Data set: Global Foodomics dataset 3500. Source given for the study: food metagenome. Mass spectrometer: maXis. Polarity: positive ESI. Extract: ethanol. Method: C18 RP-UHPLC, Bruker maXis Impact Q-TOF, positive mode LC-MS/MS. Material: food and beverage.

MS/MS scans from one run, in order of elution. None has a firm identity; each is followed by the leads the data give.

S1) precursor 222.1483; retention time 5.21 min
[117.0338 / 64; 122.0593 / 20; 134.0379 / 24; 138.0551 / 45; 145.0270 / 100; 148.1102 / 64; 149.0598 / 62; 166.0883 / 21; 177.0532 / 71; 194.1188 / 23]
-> Tentative composition C13H20NO2+.

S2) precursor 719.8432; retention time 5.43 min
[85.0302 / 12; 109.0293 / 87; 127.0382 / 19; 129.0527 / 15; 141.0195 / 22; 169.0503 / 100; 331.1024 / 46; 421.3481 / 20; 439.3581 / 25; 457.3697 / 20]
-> Fragments with one fitting formula: 141.0195 C6H5O4+, 109.0293 C6H5O2+. No formula scored well. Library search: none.

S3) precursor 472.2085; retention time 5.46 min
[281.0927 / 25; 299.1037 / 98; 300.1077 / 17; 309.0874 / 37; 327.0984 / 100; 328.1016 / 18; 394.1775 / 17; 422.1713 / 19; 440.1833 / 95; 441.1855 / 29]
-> C24H30N3O7+; most likely C24H29N3O7 as [M+H]+. No structure assigned. Confidence 0.89.
Peak formulas, by exact mass: 440.1833 C23H26N3O6+ (loss of CH4O) | 422.1713 C23H24N3O5+ (loss of CH6O2) | 394.1775 C22H24N3O4+ (loss of C2H6O3) | 327.0984 C17H15N2O5+ | 309.0874 C17H13N2O4+ | 299.1037 C16H15N2O4+ | 281.0927 C16H13N2O3+

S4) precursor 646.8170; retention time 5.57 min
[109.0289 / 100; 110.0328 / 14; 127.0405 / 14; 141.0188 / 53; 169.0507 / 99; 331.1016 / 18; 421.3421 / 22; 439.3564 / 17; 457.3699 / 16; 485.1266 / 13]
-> Fragments with one fitting formula: 127.0405 C6H7O3+. No formula scored well. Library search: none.

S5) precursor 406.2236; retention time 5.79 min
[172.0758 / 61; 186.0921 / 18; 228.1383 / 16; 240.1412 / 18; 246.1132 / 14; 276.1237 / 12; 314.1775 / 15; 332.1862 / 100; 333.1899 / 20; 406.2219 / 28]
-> Tentative composition C22H32NO6+. Confidence 0.80.
Peak formulas, by exact mass: 406.2219 precursor | 332.1862 C19H26NO4+ (loss of C3H6O2) | 314.1775 C19H24NO3+ (loss of C3H8O3) | 276.1237 C15H18NO4+ | 246.1132 C14H16NO3+ | 228.1383 C15H18NO+ | 186.0921 C12H12NO+ | 172.0758 C11H10NO+
Chance of each structure for C22H31NO6 [M+H]+: CC(C)COC(=O)C1C(=O)CC(C)(O)C(C(=O)OCC(C)C)C1c1cccnc1 (21%) | CCCCC1OC(=O)CC(O)C(Cc2ccccc2)N(C)C(=O)COC(=O)C1C (4%) | something else (75%)

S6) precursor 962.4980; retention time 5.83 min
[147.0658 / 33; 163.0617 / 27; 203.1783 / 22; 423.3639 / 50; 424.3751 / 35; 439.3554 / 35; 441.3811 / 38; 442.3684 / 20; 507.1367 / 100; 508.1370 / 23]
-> Tentative composition C46H76NO20+. Confidence 0.71.
Peak formulas, by exact mass: 507.1367 C20H27O15+ | 442.3684 C29H48NO2+ | 423.3639 C30H47O+ | 163.0617 C6H11O5+ | 147.0658 C6H11O4+

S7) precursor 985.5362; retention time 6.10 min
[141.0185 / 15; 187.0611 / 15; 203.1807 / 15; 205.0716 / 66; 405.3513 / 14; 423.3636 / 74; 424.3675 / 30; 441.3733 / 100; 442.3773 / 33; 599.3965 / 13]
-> Tentative composition C50H81O19+. Confidence 0.53.
Peak formulas, by exact mass: 599.3965 C36H55O7+ | 441.3733 C30H49O2+ | 423.3636 C30H47O+ | 405.3513 C30H45+ | 205.0716 C8H13O6+ | 203.1807 C15H23+ | 187.0611 C8H11O5+ | 141.0185 C6H5O4+
Chance of each structure for C50H80O19 [M+H]+: CC(=O)OC1CC(C)(C)CC2C3=CCC4C5(C)CCC(OC6OC(C(=O)O)C(O)C(O)C6OC6OC(CO)C(O)C(O)C6OC6OC(C)C(O)C(O)C6O)C(C)(CO)C5CCC4(C)C3(C)CCC12C (8%) | CC(=O)OCC1OC(OC2CCC3(C)C(CCC4(C)C3CC=C3C5CC(C)(C)CCC5(C(=O)OC5OC(CO)C(O)C(O)C5O)CCC34C)C2(C)C)C(OC2OC(CO)C(O)C(O)C2O)C(O)C1O (5%) | CC(=O)OCC1OC(OC2CCC3(C)C(CCC4(C)C3CC=C3C5CC(C)(C)CCC5(C(=O)OC5OC(COC6OC(CO)C(O)C(O)C6O)C(O)C(O)C5O)CCC34C)C2(C)C)C(O)C(O)C1O (in silico) (4%) | CC(=O)OCC1OC(OC2C(O)C(CO)OC(OC3CCC4(C)C(CCC5(C)C4CC=C4C6CC(C)(C)CCC6(C(=O)OC6OC(CO)C(O)C(O)C6O)CCC45C)C3(C)C)C2O)C(O)C(O)C1O (in silico) (3%) | something else (80%)

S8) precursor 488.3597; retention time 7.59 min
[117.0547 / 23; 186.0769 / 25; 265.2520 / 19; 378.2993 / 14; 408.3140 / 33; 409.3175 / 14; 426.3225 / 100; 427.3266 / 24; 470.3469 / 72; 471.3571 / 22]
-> Fragments with one fitting formula: 117.0547 C5H9O3+. Ranked ion formulas (unconfirmed): C24H51NNaO7+ (83% of fragment height). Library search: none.
